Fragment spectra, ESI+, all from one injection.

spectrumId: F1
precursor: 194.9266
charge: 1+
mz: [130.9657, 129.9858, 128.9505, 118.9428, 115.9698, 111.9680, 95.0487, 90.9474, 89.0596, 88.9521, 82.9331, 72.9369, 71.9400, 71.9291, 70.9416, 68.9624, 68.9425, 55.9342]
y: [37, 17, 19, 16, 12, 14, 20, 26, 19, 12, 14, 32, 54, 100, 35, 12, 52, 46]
Reads as inorganic or metal-containing ion. It comes off at 1123 s.

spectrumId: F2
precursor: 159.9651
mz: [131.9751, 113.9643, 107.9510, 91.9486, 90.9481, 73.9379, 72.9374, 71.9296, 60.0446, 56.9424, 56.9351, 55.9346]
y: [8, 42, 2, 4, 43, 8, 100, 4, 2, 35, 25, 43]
Reads as inorganic or metal-containing ion. It comes off at 1124 s.

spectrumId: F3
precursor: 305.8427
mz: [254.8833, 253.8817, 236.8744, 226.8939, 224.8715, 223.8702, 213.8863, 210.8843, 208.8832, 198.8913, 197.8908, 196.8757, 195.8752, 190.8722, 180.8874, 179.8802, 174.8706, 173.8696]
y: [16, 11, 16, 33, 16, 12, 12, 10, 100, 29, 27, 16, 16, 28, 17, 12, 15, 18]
Reads as inorganic or metal-containing ion. It comes off at 1125 s.

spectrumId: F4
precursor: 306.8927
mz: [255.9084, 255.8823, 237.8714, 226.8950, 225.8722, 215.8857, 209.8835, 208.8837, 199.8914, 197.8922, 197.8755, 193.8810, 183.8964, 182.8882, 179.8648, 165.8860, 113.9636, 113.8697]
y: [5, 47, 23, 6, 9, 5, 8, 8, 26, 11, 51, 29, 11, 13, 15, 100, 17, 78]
Reads as inorganic or metal-containing ion. It comes off at 1125 s.

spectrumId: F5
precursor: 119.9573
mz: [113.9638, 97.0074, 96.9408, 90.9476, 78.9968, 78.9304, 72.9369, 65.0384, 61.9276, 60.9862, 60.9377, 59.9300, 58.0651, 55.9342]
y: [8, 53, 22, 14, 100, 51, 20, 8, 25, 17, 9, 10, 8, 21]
Formula: undetermined. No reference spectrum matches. It comes off at 1129 s.

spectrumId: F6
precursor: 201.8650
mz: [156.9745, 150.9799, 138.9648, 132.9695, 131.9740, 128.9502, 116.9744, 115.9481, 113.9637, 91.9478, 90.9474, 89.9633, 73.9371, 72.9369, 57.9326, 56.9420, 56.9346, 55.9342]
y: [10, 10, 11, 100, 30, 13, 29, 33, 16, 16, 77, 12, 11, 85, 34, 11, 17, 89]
Reads as inorganic or metal-containing ion. It comes off at 1131 s.

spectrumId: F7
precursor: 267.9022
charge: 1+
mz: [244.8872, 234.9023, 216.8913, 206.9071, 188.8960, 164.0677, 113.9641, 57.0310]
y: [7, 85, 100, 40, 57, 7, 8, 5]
Reads as inorganic or metal-containing ion. It comes off at 1133 s.

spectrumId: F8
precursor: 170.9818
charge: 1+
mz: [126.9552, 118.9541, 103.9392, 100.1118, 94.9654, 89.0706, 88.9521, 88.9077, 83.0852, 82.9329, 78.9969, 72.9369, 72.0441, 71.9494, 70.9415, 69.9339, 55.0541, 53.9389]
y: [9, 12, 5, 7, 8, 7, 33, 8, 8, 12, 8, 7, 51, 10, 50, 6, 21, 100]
Reads as inorganic or metal-containing ion. It comes off at 1137 s.

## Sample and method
Organism or sample type: Piper
Mass spectrometer: Orbitrap ID-X
Preparation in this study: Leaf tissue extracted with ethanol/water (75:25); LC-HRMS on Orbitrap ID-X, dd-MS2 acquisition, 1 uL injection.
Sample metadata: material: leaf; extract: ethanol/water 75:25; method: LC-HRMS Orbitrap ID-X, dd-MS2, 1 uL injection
Dataset: Piper Plants LC-HRMS Screening
Accession: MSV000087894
